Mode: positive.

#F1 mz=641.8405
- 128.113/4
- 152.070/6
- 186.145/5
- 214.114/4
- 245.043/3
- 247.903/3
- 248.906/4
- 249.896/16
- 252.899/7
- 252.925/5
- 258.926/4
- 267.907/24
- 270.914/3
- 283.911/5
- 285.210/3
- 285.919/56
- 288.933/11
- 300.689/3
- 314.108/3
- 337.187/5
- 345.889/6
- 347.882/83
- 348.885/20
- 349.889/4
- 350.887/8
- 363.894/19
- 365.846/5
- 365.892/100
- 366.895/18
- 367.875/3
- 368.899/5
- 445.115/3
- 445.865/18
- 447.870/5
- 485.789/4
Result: Reads as inorganic or metal-containing ion. Confidence 0.80. RT = 252 s

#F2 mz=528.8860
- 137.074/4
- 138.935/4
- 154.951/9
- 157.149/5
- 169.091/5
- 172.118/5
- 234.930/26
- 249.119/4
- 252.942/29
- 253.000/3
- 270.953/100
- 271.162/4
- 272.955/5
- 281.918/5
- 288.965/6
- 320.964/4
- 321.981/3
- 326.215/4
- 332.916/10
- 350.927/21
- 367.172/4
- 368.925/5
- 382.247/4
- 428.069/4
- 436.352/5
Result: Reads as inorganic or metal-containing ion. Confidence 0.80. RT = 282 s

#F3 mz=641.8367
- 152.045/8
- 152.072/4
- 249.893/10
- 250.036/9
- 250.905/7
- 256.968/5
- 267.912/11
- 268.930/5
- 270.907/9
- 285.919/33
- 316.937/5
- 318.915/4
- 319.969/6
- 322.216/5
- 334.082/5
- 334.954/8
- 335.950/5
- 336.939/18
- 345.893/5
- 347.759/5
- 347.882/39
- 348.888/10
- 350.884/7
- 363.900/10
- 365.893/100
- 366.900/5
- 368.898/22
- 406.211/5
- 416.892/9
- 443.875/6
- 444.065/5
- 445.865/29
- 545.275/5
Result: Reads as inorganic or metal-containing ion. Confidence 0.80. RT = 290 s

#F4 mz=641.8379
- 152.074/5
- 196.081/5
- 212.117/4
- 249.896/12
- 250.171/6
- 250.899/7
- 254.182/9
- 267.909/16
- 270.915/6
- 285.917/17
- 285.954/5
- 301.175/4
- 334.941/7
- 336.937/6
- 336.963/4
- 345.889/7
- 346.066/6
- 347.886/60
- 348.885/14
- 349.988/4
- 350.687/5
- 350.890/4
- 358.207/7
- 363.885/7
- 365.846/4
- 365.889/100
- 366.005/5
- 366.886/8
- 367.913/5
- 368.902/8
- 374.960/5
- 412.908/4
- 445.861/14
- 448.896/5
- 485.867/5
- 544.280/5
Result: Reads as inorganic or metal-containing ion. Confidence 0.80. RT = 291 s

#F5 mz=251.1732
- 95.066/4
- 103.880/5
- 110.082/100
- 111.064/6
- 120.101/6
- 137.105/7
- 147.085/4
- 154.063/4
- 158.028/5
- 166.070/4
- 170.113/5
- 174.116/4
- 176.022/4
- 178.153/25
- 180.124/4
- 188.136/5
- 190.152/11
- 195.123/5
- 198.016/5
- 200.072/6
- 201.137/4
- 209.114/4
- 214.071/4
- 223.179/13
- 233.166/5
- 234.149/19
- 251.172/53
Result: Losses from the precursor: CO to 223.179. Fragments with one fitting formula: 120.101 C5H14NO2+. RT = 312 s

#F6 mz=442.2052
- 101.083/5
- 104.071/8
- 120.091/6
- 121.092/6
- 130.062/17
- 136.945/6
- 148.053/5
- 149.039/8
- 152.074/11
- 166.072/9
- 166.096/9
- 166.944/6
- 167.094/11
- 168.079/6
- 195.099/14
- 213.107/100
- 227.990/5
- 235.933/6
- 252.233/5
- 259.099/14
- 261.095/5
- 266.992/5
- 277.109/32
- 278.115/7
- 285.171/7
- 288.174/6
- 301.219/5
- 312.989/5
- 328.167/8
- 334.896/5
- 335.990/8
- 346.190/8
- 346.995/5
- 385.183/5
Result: Ranked ion formulas (unconfirmed): C16H38NNaO7PS+, score 0.60. If C16H38NNaO7PS+: assigned ions: 385.183 C16H34O6PS+, 288.174 C14H27NO3P+, 152.074 C5H14NO2S+, 136.945 C2H2O3PS+, 104.071 C4H10NO2+. RT = 437 s

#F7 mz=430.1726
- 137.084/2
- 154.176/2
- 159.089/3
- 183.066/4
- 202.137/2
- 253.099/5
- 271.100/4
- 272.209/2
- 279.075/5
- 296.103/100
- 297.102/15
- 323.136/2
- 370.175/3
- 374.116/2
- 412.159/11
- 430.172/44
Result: Losses from the precursor: H2O to 412.159. RT = 575 s

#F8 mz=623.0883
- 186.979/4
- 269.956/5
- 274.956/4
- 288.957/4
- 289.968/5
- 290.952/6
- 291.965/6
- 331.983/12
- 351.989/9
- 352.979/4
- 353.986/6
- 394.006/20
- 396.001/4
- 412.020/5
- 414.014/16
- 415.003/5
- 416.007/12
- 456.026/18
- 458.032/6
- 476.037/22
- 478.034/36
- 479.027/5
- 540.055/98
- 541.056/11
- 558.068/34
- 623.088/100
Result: Ranked ion formulas (unconfirmed): C18H29N2O18P2+, score 0.11. RT = 663 s

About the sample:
Organism listed for the study: Colostethus panamansis
Mass spectrometer: maXis
Extract: ethyl acetate
Setting: dorsal skin
Medium: R2A broth
Project: 3D molecular cartography of the Panamanian rocket frog Colostethus panamansis (Dendrobatidae)
Keywords: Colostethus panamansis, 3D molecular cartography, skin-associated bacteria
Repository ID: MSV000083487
